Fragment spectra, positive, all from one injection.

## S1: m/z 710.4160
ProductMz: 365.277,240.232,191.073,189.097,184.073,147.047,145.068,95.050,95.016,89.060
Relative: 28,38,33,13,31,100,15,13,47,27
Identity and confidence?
Small ions: 95.050 C6H7O+, 89.060 C4H9O2+. Observed at 4.3 min.

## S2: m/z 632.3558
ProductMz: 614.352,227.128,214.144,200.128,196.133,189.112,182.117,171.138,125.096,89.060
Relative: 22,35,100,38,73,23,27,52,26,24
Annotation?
Small ions: 125.096 C8H13O+, 89.060 C4H9O2+. Ranked ion formulas (unconfirmed): C31H55NO10P+, score 0.28. Observed at 4.3 min.

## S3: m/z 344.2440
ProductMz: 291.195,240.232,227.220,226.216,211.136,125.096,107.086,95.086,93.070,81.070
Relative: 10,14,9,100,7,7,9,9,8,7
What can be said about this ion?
Best ion formula, uncertain: C18H34NO5+. Observed at 4.2 min.
Assigned peaks: 81.070: C6H9+ | 93.070: C7H9+ | 95.086: C7H11+ | 107.086: C8H11+ | 125.096: C8H13O+ | 226.216: C14H28NO+ | 240.232: C15H30NO+ | 291.195: C18H27O3+

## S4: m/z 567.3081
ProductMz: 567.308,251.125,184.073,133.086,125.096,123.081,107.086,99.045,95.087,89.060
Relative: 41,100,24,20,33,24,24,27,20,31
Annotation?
Small ions: 133.086 C6H13O3+, 125.096 C8H13O+, 123.081 C8H11O+, 107.086 C8H11+, 99.045 C5H7O2+, 89.060 C4H9O2+. Observed at 4.2 min.

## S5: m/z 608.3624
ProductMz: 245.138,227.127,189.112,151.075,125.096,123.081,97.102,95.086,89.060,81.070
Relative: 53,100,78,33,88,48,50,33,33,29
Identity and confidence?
Best ion formula, uncertain: C29H54NO12+. Observed at 4.3 min.
Assigned peaks: 81.070: C6H9+ | 89.060: C4H9O2+ | 95.086: C7H11+ | 97.102: C7H13+ | 123.081: C8H11O+ | 125.096: C8H13O+ | 151.075: C9H11O2+ | 189.112: C9H17O4+ | 227.127: C12H19O4+ | 245.138: C12H21O5+

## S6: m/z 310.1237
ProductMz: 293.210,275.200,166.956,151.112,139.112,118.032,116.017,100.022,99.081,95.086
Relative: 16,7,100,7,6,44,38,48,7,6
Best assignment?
Small ions: 99.081 C6H11O+, 95.086 C7H11+. Observed at 4.2 min.

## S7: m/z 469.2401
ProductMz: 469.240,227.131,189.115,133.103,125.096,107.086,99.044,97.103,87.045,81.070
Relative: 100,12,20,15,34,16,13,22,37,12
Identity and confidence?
C22H38NaO9+; most likely C22H38O9 as [M+Na]+. No structure assigned. This scan alone may not settle the call. Observed at 4.2 min.
Assigned peaks: 81.070: C6H9+ | 87.045: C4H7O2+ | 99.044: C5H7O2+ | 107.086: C8H11+ | 125.096: C8H13O+ | 469.240: C22H38NaO9+ precursor

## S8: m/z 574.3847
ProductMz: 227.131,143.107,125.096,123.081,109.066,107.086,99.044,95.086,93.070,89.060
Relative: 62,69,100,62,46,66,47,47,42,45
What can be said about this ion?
Small ions: 143.107 C8H15O2+, 125.096 C8H13O+, 123.081 C8H11O+, 107.086 C8H11+, 99.044 C5H7O2+, 95.086 C7H11+, 93.070 C7H9+, 89.060 C4H9O2+. Observed at 4.3 min.

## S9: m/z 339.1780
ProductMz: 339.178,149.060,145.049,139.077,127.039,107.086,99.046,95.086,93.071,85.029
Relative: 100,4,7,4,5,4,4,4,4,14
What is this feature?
C16H28NaO6+; most likely C16H28O6 as [M+Na]+. No structure assigned. This ion alone may not settle the call. Observed at 4.3 min.
Assigned peaks: 85.029: C4H5O2+ | 95.086: C7H11+ | 107.086: C8H11+ | 127.039: C6H7O3+ | 145.049: C6H9O4+ | 149.060: C9H9O2+ | 339.178: C16H28NaO6+ precursor

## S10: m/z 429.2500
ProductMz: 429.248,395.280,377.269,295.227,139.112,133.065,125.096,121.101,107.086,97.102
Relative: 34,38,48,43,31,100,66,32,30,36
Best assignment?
Composition C22H37O8+; not identified further. This scan alone may not settle the call. Observed at 4.2 min.
Assigned peaks: 97.102: C7H13+ | 107.086: C8H11+ | 121.101: C9H13+ | 125.096: C8H13O+ | 133.065: C9H9O+ | 139.112: C9H15O+ | 295.227: C18H31O3+ | 429.248: C22H37O8+ precursor

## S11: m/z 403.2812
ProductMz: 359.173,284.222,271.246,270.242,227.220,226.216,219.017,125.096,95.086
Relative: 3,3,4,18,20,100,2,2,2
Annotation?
Best ion formula, uncertain: C20H39N2O6+. Class: Carboxylic acids and derivatives. Observed at 4.2 min.
Structure candidates for C20H38N2O6 [M+H]+, most likely first: CCCCCCCCCCCC(=O)N(CCO)CCN(CC(=O)O)CC(=O)O (0.28) | CCCCCCCCCCCC(=O)NCCN(CCOCC(=O)O)CC(=O)O (0.10) | other (0.62)
Assigned peaks: 226.216: C14H28NO+ | 270.242: C16H32NO2+

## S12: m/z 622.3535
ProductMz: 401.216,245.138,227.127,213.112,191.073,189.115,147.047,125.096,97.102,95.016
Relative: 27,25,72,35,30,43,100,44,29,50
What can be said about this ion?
Small ions: 125.096 C8H13O+, 97.102 C7H13+. Observed at 4.2 min.

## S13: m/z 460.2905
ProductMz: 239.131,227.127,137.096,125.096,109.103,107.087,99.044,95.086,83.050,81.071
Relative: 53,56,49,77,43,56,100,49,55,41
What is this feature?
Composition C23H42NO8+; not identified further. This scan alone may not settle the call. Observed at 4.2 min.
Assigned peaks: 83.050: C5H7O+ | 95.086: C7H11+ | 99.044: C5H7O2+ | 125.096: C8H13O+ | 137.096: C9H13O+ | 227.127: C12H19O4+ | 239.131: C16H17NO+•

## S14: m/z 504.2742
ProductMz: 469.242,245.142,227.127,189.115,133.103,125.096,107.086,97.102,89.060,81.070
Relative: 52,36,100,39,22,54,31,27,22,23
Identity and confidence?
Small ions: 125.096 C8H13O+, 107.086 C8H11+, 97.102 C7H13+, 89.060 C4H9O2+, 81.070 C6H9+. Observed at 4.3 min.

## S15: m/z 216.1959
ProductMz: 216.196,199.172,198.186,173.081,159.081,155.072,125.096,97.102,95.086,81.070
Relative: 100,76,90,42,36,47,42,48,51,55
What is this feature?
Composition C12H26NO2+; not identified further. This scan alone may not settle the call. Observed at 4.3 min.

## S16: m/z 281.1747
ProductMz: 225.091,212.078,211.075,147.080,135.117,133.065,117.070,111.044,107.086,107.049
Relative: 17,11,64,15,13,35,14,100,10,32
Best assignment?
C16H25O4+; most likely C16H24O4 as [M+H]+. No structure assigned. Observed at 4.3 min.
Structure candidates for C16H24O4 [M+H]+, most likely first: CC1CCCC=CC2CC(O)CC2C(O)C=CC(=O)O1 (0.14) | 10-(4-hydroxyphenoxy)decanoic acid, O=C(O)CCCCCCCCCOc1ccc(O)cc1 (0.04) | other (0.82)
Assigned peaks: 107.049: C7H7O+ | 107.086: C8H11+ | 111.044: C6H7O2+ | 117.070: C9H9+ | 133.065: C9H9O+ | 135.117: C10H15+ | 147.080: C10H11O+

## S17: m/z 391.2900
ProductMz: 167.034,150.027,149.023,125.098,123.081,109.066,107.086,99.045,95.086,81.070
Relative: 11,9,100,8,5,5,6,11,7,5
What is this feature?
Small ions: 123.081 C8H11O+, 107.086 C8H11+, 99.045 C5H7O2+, 95.086 C7H11+, 81.070 C6H9+. Observed at 4.2 min.

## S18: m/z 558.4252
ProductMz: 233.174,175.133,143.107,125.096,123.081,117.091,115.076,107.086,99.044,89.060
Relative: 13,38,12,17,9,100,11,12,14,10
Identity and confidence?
Small ions: 125.096 C8H13O+, 123.081 C8H11O+, 117.091 C6H13O2+, 115.076 C6H11O2+, 107.086 C8H11+, 99.044 C5H7O2+, 89.060 C4H9O2+. Ranked ion formulas (unconfirmed): C33H56N3O4+, score 0.10. Observed at 4.2 min.

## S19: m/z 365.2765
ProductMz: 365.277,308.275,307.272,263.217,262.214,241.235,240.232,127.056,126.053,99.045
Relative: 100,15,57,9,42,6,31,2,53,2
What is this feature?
[M+Na]+ of C19H38N2O3; probably Lauramidopropyl betaine, CCCCCCCCCCCC(=O)NCCC[N+](C)(C)CC(=O)[O-] or a near isomer. Observed at 4.3 min.
Structure candidates for C19H38N2O3 [M+Na]+, most likely first: Lauramidopropyl betaine, CCCCCCCCCCCC(=O)NCCC[N+](C)(C)CC(=O)[O-] (0.84) | other (0.16)
Assigned peaks: 126.053: C4H9NNaO2+ | 240.232: C15H30NO+ | 262.214: C15H29NNaO+ | 307.272: C17H36N2NaO+ | 365.277: C19H38N2NaO3+ precursor

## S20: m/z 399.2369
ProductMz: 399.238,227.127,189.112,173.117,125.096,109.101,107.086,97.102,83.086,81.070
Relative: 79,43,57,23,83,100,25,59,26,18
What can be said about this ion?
C21H35O7+; most likely C21H34O7 as [M+H]+. No structure assigned. Observed at 4.3 min.
Assigned peaks: 81.070: C6H9+ | 83.086: C6H11+ | 97.102: C7H13+ | 107.086: C8H11+ | 109.101: C8H13+ | 125.096: C8H13O+ | 173.117: C9H17O3+ | 189.112: C9H17O4+ | 227.127: C12H19O4+ | 399.238: C21H35O7+ precursor

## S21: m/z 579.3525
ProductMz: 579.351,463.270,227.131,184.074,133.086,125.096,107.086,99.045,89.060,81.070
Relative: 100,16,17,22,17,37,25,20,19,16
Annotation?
Small ions: 125.096 C8H13O+, 107.086 C8H11+, 99.045 C5H7O2+, 89.060 C4H9O2+, 81.070 C6H9+. Observed at 4.3 min.

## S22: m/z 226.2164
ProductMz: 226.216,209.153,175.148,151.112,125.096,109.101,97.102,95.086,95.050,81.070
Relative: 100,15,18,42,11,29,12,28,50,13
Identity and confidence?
Best ion formula, uncertain: C14H28NO+. This scan alone may not settle the call. Observed at 4.2 min.
Assigned peaks: 81.070: C6H9+ | 95.050: C6H7O+ | 95.086: C7H11+ | 97.102: C7H13+ | 109.101: C8H13+ | 125.096: C8H13O+ | 226.216: C14H28NO+ precursor

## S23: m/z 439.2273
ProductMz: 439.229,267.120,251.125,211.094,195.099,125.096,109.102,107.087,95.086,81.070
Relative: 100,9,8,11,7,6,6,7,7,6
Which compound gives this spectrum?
Small ions: 125.096 C8H13O+, 109.102 C8H13+, 95.086 C7H11+, 81.070 C6H9+. Observed at 4.2 min.

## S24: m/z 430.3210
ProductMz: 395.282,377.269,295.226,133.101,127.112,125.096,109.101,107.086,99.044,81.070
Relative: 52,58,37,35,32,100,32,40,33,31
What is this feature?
Small ions: 133.101 C10H13+, 127.112 C8H15O+, 125.096 C8H13O+, 109.101 C8H13+, 107.086 C8H11+, 99.044 C5H7O2+, 81.070 C6H9+. Observed at 4.3 min.

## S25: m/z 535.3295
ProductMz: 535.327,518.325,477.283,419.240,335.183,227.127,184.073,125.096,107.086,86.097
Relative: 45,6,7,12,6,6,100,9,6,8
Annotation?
Small ions: 125.096 C8H13O+, 107.086 C8H11+, 86.097 C5H12N+. Observed at 4.3 min.

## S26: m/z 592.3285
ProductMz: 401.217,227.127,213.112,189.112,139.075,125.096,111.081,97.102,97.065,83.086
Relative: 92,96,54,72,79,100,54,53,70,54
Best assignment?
Small ions: 125.096 C8H13O+, 111.081 C7H11O+, 97.102 C7H13+, 97.065 C6H9O+, 83.086 C6H11+. Observed at 4.2 min.

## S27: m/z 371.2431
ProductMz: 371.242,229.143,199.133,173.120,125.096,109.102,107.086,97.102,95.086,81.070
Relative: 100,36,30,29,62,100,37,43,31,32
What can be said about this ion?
Best ion formula, uncertain: C20H35O6+. This scan alone may not settle the call. Observed at 4.2 min.
Assigned peaks: 81.070: C6H9+ | 95.086: C7H11+ | 97.102: C7H13+ | 107.086: C8H11+ | 109.102: C8H13+ | 125.096: C8H13O+ | 199.133: C11H19O3+ | 229.143: C12H21O4+ | 371.242: C20H35O6+ precursor

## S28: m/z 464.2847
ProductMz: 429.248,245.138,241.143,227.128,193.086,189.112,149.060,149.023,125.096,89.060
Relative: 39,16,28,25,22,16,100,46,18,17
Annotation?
Best ion formula, uncertain: C22H42NO9+. Observed at 4.3 min.
Assigned peaks: 89.060: C4H9O2+ | 125.096: C8H13O+ | 149.023: C8H5O3+ | 149.060: C9H9O2+ | 189.112: C9H17O4+ | 193.086: C11H13O3+ | 227.128: C12H19O4+ | 241.143: C13H21O4+ | 245.138: C12H21O5+ | 429.248: C22H37O8+

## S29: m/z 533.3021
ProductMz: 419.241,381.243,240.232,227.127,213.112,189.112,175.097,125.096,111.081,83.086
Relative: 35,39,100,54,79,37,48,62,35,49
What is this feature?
Small ions: 125.096 C8H13O+, 111.081 C7H11O+, 83.086 C6H11+. Observed at 4.3 min.

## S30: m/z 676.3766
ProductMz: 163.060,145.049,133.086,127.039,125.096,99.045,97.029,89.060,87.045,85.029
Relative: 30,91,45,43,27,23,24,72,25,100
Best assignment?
Best ion formula, uncertain: C29H58NO16+. Observed at 4.2 min.
Assigned peaks: 85.029: C4H5O2+ | 87.045: C4H7O2+ | 89.060: C4H9O2+ | 97.029: C5H5O2+ | 99.045: C5H7O2+ | 125.096: C8H13O+ | 127.039: C6H7O3+ | 133.086: C6H13O3+ | 145.049: C6H9O4+ | 163.060: C6H11O5+

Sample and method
Listed for the study as a whole: Homo sapiens, environmental samples
Acquired on: Orbitrap (Q-Exactive)
Preparation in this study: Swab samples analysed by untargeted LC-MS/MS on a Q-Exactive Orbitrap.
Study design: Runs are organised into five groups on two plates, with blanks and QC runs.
Material: swab
